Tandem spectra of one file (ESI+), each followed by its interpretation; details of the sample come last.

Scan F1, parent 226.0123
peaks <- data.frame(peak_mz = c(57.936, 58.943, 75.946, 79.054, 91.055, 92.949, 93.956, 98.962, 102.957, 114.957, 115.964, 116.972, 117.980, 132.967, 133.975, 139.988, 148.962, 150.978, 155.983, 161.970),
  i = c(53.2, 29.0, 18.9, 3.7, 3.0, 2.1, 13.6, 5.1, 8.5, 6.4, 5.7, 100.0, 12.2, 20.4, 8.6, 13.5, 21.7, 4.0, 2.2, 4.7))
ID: Likely inorganic or metal-containing ion. (p = 0.80). Eluted at 26.2 min.

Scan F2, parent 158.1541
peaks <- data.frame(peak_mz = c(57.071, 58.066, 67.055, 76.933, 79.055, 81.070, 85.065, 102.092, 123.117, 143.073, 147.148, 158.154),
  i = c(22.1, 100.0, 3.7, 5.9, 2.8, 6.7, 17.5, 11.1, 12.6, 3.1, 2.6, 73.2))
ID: Likely 2,2,6,6-Tetramethyl-4-piperidinol, CC1(C)CC(O)CC(C)(C)N1 (C9H19NO, [M+H]+). (p = 0.76). Eluted at 26.2 min.
Peak assignments: 158.154: precursor; 123.117: C9H15+ loss of H2O + NH3; 102.092: C5H12NO+ loss of C4H8; 85.065: C5H9O+ loss of C4H11N; 81.070: C6H9+ loss of C3H11NO; 58.066: C3H8N+; 57.071: C4H9+
Chance of each structure for C9H19NO [M+H]+: 2,2,6,6-Tetramethyl-4-piperidinol, CC1(C)CC(O)CC(C)(C)N1, p=0.76; not listed, p=0.24

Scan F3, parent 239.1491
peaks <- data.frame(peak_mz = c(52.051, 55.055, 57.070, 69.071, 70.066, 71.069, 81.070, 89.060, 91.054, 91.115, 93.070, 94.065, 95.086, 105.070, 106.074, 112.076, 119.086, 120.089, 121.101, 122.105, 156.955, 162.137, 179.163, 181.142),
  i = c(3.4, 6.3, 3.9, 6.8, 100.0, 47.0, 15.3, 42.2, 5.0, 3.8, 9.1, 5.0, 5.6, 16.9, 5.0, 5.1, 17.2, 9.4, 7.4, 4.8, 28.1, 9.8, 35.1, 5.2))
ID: Fragments with one fitting formula: 112.076 C6H10NO+, 89.060 C4H9O2+. Possible markers: 89.060 (polyethylene glycol unit). Eluted at 26.1 min.

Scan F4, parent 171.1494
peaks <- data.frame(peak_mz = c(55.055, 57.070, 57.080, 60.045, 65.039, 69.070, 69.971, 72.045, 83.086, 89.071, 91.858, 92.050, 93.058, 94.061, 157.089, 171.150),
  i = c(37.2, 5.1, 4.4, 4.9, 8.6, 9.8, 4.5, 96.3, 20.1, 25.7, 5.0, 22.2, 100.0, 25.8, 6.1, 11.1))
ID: C9H19N2O+; most likely C9H18N2O as [M+H]+. No structure assigned. (p = 0.88). Eluted at 26.2 min.
Peak assignments: 171.150: precursor; 93.058: C6H7N+•; 92.050: C6H6N+ loss of C3H13NO; 89.071: C3H9N2O+ loss of C6H10; 83.086: C6H11+ loss of C3H8N2O; 72.045: C3H6NO+ loss of C6H13N; 69.070: C5H9+; 65.039: C5H5+; 60.045: C2H6NO+; 57.070: C4H9+; 55.055: C4H7+
Chance of each structure for C9H18N2O [M+H]+: 3-Cyclohexyl-1,1-dimethylurea, CN(C)C(=O)NC1CCCCC1, p=0.35; not listed, p=0.65

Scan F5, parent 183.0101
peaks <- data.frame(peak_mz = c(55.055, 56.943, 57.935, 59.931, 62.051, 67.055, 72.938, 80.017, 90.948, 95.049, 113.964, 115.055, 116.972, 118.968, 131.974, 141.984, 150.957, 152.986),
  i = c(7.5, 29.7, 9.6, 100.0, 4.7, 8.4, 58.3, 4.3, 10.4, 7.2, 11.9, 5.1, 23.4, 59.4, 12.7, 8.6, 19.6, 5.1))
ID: Likely inorganic or metal-containing ion. (p = 0.80). Eluted at 26.1 min.

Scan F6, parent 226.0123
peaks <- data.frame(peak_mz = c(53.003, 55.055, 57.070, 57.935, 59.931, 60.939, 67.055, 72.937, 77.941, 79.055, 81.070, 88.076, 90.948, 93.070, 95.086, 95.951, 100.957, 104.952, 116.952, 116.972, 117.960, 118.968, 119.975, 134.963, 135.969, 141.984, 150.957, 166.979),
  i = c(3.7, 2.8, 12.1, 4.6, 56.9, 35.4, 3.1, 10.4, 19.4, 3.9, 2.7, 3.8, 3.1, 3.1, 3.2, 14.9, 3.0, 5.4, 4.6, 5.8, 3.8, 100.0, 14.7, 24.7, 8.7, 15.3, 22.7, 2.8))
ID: Likely inorganic or metal-containing ion. (p = 0.80). Eluted at 26.2 min.

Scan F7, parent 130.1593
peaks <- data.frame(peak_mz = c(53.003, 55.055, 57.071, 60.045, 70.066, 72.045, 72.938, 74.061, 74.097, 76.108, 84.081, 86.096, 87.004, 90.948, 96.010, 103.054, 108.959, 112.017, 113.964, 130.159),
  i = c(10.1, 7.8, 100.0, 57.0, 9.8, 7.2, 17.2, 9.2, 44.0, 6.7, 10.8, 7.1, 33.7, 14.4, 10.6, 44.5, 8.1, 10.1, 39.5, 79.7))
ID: The ion is C8H20N+. Eluted at 26.2 min.

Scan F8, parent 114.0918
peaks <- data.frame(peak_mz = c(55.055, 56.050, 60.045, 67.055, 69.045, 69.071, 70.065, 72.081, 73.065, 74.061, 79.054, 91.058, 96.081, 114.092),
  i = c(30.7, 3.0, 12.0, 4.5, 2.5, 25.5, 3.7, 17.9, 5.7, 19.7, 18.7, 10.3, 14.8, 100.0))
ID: C6H12NO+; most likely C6H11NO as [M+H]+. No structure assigned. (p = 0.82). Eluted at 26.2 min.
Peak assignments: 114.092: precursor; 96.081: C6H10N+ loss of H2O; 79.054: C6H7+ loss of H2O + NH3; 74.061: C3H8NO+ loss of C3H4; 73.065: C4H9O+ loss of C2H3N; 72.081: C4H10N+ loss of C2H2O; 70.065: C4H8N+ loss of C2H4O; 69.071: C5H9+ loss of CH3NO; 67.055: C5H7+ loss of CH5NO; 60.045: C2H6NO+ loss of C4H6; 56.050: C3H6N+ loss of C3H6O; 55.055: C4H7+ loss of C2H5NO
Chance of each structure: Caprolactam, OC1=NCCCCC1 as [M+H]+, p=0.50; beta-Homovaline, CC(C)C(N)CC(=O)O as [M+H-H2O]+, p=0.05; not listed, p=0.45

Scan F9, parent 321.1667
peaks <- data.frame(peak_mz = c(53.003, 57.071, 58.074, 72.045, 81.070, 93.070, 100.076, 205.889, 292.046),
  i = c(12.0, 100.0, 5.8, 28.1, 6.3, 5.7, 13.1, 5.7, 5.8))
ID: Fragments with one fitting formula: 100.076 C5H10NO+, 93.070 C7H9+, 81.070 C6H9+, 72.045 C3H6NO+. Eluted at 26.2 min.

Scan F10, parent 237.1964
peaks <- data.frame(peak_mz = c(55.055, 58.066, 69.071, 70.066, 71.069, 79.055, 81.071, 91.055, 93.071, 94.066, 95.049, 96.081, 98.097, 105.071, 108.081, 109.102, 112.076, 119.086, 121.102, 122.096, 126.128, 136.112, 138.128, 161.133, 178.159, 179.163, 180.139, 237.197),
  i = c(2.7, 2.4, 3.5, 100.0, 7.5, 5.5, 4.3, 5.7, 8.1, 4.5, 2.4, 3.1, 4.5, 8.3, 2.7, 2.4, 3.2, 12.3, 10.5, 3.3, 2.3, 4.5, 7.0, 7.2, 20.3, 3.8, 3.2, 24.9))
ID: C14H25N2O+; most likely C14H24N2O as [M+H]+. No structure assigned. (p = 0.76). Eluted at 26.1 min.
Peak assignments: 237.197: precursor; 178.159: C12H20N+ loss of C2H5NO; 161.133: C12H17+ loss of C2H8N2O; 138.128: C9H16N+ loss of C5H9NO; 136.112: C9H14N+; 121.102: C9H13+; 119.086: C9H11+; 105.071: C8H9+; 98.097: C6H12N+; 94.066: C6H8N+; 93.071: C7H9+; 91.055: C7H7+; 81.071: C6H9+; 79.055: C6H7+; 70.066: C4H8N+

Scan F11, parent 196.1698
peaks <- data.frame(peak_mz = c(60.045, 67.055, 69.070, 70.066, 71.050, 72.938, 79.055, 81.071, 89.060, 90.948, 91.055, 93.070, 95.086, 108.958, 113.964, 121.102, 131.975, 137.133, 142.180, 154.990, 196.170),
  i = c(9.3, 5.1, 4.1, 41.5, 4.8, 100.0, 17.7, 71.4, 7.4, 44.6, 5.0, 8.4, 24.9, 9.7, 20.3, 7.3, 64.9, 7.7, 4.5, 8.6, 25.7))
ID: The ion is C12H22NO+. This scan alone may not settle the call. Much of the strong signal is not assigned to this ion. Eluted at 26.1 min.

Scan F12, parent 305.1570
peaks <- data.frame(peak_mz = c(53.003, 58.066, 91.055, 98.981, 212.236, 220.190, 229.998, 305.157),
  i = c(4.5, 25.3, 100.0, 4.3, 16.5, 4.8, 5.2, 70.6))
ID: [M+Na]+ of C12H26O7; a weak lead is Hexaethylene glycol, OCCOCCOCCOCCOCCOCCO or something close to it. Another ion of the same compound would help confirm this. (p = 0.54). Eluted at 26.2 min.
Peak assignments: 305.157: precursor; 91.055: C7H7+; 53.003: C3HO+

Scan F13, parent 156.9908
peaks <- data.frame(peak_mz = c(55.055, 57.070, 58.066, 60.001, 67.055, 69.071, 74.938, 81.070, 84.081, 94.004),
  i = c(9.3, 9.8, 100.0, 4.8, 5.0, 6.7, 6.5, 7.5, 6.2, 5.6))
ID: No confident match or formula. Eluted at 26.3 min.

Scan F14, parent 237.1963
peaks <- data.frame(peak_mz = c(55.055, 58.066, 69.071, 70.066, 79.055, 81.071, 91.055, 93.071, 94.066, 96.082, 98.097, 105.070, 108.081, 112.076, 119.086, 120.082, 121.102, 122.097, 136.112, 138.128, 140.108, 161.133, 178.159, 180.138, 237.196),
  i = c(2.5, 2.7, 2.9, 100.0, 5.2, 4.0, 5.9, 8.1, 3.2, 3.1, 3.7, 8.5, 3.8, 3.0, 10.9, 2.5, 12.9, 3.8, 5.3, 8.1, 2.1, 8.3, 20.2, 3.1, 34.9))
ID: C14H25N2O+; most likely C14H24N2O as [M+H]+. No structure assigned. (p = 0.76). Eluted at 26.2 min.
Peak assignments: 237.196: precursor; 178.159: C12H20N+ loss of C2H5NO; 161.133: C12H17+ loss of C2H8N2O; 138.128: C9H16N+ loss of C5H9NO; 136.112: C9H14N+; 121.102: C9H13+; 119.086: C9H11+; 105.070: C8H9+; 93.071: C7H9+; 91.055: C7H7+; 79.055: C6H7+; 70.066: C4H8N+

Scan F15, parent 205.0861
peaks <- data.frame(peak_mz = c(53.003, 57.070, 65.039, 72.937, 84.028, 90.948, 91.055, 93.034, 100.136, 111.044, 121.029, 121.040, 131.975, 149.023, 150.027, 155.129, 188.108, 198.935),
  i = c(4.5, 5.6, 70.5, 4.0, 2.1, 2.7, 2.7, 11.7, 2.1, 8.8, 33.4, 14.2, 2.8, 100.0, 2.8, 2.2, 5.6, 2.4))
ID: Tentatively Monobutyl phthalate, CCCCOC(=O)c1ccccc1C(=O)O (C12H14O4, [M+H-H2O]+). (p = 0.70). Eluted at 26.3 min.
Peak assignments: 149.023: C8H5O3+ loss of C4H8; 121.029: C7H5O2+ loss of C5H8O; 111.044: C6H7O2+ loss of C6H6O; 93.034: C6H5O+; 65.039: C5H5+; 57.070: C4H9+; 53.003: C3HO+
Chance of each structure for C12H14O4 [M+H-H2O]+: Monobutyl phthalate, CCCCOC(=O)c1ccccc1C(=O)O, p=0.70; not listed, p=0.30

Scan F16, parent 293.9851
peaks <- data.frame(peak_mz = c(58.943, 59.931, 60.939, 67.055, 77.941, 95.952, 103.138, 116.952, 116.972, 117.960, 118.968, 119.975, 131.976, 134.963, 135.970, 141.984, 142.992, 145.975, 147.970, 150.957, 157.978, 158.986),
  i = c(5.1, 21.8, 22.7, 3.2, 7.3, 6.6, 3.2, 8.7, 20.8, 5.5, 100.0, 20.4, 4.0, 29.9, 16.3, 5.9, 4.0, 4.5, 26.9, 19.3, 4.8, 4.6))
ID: Likely inorganic or metal-containing ion. (p = 0.80). Eluted at 26.2 min.

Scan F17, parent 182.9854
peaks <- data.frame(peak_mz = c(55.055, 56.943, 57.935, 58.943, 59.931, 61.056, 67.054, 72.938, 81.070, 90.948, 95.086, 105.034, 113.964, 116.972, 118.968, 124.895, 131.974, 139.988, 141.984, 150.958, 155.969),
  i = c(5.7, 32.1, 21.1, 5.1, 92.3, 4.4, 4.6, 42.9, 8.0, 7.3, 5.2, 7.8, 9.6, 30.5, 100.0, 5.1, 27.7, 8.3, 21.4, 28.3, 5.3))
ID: Likely inorganic or metal-containing ion. (p = 0.80). Eluted at 26.2 min.

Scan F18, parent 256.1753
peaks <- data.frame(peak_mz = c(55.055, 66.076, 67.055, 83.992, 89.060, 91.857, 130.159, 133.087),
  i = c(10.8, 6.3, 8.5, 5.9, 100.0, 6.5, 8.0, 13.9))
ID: Tentatively pentaethylene glycol, OCCOCCOCCOCCOCCO (C10H22O6, [M+NH4]+). (p = 0.55). Eluted at 26.1 min.
Peak assignments: 133.087: C6H13O3+; 89.060: C4H9O2+; 67.055: C5H7+; 55.055: C4H7+

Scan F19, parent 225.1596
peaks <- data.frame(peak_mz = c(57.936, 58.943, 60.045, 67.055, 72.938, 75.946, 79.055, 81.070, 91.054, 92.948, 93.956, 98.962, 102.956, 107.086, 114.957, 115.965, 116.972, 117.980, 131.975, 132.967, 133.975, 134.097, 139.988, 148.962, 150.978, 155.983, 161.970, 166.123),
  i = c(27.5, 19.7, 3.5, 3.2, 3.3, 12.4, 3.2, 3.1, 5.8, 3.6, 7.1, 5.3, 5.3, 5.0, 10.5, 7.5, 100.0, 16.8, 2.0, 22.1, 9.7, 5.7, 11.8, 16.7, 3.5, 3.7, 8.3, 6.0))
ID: Fragments with one fitting formula: 166.123 C10H16NO+, 134.097 C9H12N+, 107.086 C8H11+, 91.054 C7H7+. Eluted at 26.3 min.

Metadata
Mass spectrometer: Thermo-Fisher Q-Orbitrap MS/MS
Preparation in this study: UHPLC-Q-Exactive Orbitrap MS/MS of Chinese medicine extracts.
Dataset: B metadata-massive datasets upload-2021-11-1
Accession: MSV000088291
